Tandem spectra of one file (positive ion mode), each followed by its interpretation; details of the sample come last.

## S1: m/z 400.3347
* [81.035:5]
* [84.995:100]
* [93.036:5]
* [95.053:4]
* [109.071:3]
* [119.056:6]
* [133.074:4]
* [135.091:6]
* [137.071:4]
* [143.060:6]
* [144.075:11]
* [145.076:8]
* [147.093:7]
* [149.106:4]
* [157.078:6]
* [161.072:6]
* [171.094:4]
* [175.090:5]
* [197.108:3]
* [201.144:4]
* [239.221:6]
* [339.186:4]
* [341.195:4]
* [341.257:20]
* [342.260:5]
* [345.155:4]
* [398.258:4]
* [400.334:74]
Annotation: Small ions: 145.076 C9H9N2+, 135.091 C8H11N2+. Eluted at 5.9 min.

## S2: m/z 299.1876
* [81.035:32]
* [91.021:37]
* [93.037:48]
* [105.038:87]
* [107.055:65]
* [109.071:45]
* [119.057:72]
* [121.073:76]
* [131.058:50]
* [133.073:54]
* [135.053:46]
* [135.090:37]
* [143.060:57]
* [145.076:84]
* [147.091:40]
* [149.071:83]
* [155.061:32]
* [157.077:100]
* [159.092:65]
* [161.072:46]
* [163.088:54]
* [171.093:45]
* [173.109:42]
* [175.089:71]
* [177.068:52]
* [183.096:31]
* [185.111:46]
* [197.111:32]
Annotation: Small ions: 155.061 C10H7N2+, 145.076 C9H9N2+. Eluted at 6.0 min.

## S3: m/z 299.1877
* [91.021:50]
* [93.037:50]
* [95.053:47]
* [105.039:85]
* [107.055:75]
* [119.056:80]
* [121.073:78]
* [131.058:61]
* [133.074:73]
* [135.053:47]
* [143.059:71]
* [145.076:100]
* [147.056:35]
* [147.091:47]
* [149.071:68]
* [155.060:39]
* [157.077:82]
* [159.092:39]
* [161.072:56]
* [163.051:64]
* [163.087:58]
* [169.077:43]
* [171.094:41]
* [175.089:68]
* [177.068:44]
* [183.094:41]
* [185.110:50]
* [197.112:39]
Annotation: Small ions: 145.076 C9H9N2+. Eluted at 6.0 min.

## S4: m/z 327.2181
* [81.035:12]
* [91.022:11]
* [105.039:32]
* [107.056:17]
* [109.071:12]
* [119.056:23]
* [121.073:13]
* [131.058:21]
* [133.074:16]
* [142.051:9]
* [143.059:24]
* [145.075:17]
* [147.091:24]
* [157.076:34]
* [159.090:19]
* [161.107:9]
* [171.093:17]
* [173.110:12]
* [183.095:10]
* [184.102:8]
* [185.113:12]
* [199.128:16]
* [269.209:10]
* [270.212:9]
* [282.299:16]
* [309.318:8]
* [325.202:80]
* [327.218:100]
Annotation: Small ions: 161.107 C10H13N2+. Eluted at 5.9 min.

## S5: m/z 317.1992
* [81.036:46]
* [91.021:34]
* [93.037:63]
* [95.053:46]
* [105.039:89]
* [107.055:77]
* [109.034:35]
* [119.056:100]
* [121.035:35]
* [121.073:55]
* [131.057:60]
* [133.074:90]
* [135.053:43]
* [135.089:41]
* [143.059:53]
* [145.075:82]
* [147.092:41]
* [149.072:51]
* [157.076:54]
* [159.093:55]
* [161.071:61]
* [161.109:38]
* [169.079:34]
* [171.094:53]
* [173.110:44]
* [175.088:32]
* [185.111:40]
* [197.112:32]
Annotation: Unassigned. Eluted at 5.9 min.

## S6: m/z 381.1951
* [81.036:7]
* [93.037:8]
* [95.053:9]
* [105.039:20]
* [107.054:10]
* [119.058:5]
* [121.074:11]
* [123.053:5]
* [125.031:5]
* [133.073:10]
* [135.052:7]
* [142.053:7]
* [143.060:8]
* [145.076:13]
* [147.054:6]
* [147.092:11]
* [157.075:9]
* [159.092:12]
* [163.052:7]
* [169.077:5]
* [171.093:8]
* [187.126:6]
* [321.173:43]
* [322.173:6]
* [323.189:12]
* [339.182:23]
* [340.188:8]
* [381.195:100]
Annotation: Neutral losses: C2H4O2 to 321.173. Small ions: 145.076 C9H9N2+. Eluted at 6.0 min.

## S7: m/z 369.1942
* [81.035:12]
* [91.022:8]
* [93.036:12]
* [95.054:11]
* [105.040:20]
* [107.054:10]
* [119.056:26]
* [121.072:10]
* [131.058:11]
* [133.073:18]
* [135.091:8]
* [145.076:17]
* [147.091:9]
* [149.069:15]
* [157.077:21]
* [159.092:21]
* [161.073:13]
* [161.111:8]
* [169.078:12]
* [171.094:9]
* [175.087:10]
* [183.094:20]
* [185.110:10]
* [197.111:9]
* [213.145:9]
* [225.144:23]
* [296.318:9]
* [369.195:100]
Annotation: Small ions: 145.076 C9H9N2+. Eluted at 6.0 min.

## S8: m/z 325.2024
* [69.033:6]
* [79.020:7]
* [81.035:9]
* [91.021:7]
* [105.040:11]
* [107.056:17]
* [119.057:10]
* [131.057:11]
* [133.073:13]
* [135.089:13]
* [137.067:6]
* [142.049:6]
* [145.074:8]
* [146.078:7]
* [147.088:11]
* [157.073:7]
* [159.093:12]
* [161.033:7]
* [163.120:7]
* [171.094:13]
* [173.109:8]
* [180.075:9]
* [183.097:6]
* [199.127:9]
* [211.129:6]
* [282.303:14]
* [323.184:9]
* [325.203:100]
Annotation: Small ions: 69.033 C4H5O+. Eluted at 5.9 min.

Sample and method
Sample origin: Sarcophyton glaucum
MS platform: maXis
Extract: dichloromethane-methanol (1:1)
Method: C18 reverse phase, ESI positive, maXis
Material: soft coral, dried
Setting: marine, 5-30 m depth
Title: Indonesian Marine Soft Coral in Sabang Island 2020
Tags: Diterpenoid, Cembrane, Sabang Island
